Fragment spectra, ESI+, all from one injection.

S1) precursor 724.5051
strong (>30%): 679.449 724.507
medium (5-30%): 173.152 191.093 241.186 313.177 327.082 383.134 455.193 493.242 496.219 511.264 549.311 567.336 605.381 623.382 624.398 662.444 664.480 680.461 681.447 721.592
Precursor loses C2H7N to 679.449, C2H4O2 to 664.480. RT = 540 s

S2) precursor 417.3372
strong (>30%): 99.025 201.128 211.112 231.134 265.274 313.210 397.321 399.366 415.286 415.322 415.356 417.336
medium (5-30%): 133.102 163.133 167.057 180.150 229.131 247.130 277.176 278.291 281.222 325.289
Tentative composition C27H45O3+. RT = 492 s

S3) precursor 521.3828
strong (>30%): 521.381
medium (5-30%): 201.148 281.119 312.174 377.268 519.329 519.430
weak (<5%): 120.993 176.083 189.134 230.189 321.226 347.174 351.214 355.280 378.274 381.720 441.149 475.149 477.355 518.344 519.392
Candidate ion formulas, none certain: C31H53O6+ 0.24. RT = 485 s

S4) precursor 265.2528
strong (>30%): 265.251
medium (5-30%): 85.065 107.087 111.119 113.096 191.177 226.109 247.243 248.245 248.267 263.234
Tentative composition C18H33O+. A better scan would help confirm this. RT = 459 s

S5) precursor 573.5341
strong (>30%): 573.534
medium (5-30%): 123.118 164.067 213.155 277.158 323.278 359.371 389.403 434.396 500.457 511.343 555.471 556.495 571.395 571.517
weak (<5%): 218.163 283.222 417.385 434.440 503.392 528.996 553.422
By mass alone: 123.118 C9H15+. RT = 491 s

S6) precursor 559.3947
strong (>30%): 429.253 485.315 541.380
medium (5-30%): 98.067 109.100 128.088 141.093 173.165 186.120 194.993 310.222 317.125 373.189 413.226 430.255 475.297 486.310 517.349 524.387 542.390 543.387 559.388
Precursor loses C3H6 to 517.349. By mass alone: 173.165 C9H21N2O+. RT = 520 s

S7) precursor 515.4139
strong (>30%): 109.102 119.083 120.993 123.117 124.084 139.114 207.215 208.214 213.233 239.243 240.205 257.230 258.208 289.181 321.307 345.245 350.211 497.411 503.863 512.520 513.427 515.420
By mass alone: 123.117 C9H15+, 109.102 C8H13+. RT = 544 s

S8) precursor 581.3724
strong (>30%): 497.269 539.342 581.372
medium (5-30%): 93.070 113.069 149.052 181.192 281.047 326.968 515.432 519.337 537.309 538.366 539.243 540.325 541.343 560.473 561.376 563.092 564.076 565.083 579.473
Precursor loses HNCO to 538.366. By mass alone: 93.070 C7H9+. RT = 520 s

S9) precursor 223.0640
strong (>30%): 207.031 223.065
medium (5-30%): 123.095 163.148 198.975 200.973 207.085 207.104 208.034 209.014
Likely siloxane background ion. RT = 480 s

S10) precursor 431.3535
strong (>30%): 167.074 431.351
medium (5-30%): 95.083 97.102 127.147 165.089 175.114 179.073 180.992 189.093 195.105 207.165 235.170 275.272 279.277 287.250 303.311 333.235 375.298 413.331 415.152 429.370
Tentative composition C28H47O3+. Much of the strong signal is not assigned to this ion. RT = 548 s

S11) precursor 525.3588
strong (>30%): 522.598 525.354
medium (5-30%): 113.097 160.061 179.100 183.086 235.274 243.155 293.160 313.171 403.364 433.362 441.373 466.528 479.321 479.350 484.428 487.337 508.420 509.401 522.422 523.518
Tentative composition C28H54NaO5S+. Another ion of the same compound would help confirm this. RT = 517 s

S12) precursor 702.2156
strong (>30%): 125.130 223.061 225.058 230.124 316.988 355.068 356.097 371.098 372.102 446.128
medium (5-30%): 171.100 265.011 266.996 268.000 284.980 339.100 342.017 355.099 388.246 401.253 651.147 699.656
Likely siloxane background ion. A better scan would help confirm this. RT = 509 s

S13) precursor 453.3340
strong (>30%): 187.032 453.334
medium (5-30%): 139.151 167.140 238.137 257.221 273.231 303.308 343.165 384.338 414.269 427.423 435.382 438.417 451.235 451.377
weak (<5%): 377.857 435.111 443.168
Tentative composition C28H46NaO3+. Another ion of the same compound would help confirm this. RT = 547 s

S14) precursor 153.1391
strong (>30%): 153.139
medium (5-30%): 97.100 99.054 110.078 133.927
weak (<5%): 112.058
Ion formula C9H17N2+; adduct and structure open. RT = 538 s

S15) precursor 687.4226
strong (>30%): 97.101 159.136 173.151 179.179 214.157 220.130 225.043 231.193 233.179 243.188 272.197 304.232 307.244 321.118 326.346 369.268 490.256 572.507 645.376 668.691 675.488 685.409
Precursor loses C3H6 to 645.376. By mass alone: 97.101 C7H13+. RT = 533 s

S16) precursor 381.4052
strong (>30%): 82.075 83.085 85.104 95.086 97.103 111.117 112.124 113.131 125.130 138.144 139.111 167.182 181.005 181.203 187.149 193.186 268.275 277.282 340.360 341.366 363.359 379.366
By mass alone: 111.117 C8H15+, 95.086 C7H11+, 83.085 C6H11+. RT = 532 s

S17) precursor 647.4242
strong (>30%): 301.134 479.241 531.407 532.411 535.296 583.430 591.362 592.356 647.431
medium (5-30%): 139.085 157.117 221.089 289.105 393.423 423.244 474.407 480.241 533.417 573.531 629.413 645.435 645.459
Candidate ion formulas, none certain: C36H59N2O8+ 0.10. Precursor loses H2O to 629.413, C4H8 to 591.362. RT = 550 s

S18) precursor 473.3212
strong (>30%): 347.177 [C20H28O3P+] 459.302 [C28H44O3P+]
medium (5-30%): 95.077 121.008 153.003 191.187 235.052 [C12H12O3P+] 241.223 291.112 319.191 361.188 385.342 403.236 403.260 417.256 [C25H38O3P+] 419.229 426.102 459.455 470.320 471.307 471.344 473.321 [C29H46O3P+ precursor]
Tentative composition C29H46O3P+. A better scan would help confirm this. RT = 498 s.
Chance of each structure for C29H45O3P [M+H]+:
13% CC(C)(C)c1ccc(OP(C)(=O)Oc2ccc(C(C)(C)C)cc2C(C)(C)C)c(C(C)(C)C)c1
7% bis(2,4-ditert-butylphenyl) methyl phosphite, COP(Oc1ccc(C(C)(C)C)cc1C(C)(C)C)Oc1ccc(C(C)(C)C)cc1C(C)(C)C
6% Cc1cc(C(C)(C)C)c(OP(O)Oc2ccc(C(C)(C)C)cc2C(C)(C)C)c(C(C)(C)C)c1
74% other

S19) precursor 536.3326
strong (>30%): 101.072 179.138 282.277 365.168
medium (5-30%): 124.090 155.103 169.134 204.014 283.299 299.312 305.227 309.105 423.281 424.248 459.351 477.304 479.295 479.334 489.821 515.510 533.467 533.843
By mass alone: 169.134 C9H17N2O+, 101.072 C4H9N2O+. RT = 522 s

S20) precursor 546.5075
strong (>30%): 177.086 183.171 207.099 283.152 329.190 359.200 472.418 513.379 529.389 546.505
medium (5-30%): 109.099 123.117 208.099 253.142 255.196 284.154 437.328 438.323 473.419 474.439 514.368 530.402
By mass alone: 123.117 C9H15+. RT = 475 s

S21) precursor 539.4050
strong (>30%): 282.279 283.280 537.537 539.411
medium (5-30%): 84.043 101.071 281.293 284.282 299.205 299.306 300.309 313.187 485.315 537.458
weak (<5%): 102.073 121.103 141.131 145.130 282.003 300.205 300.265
Tentative composition C33H56NaO4+. Another ion of the same compound would help confirm this. Much of the strong signal is not assigned to this ion. RT = 527 s

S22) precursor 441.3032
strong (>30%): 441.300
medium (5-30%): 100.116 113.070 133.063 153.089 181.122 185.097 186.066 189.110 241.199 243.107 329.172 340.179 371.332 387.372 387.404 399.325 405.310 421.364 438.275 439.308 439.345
By mass alone: 113.070 C5H9N2O+. RT = 486 s

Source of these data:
Organism or sample type: Homo sapiens
Mass spectrometer: maXis
Preparation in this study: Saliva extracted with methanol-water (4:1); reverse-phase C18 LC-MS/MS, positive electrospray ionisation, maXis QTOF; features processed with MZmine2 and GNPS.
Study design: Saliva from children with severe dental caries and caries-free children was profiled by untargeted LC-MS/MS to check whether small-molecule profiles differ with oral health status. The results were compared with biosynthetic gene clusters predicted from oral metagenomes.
Dentition stage: Mixed
Extract: methanol-water (4:1)
Material: saliva
Method: C18 reverse phase, ESI positive, maXis
Clinical group: severe dental caries
Title: Children Saliva
Repository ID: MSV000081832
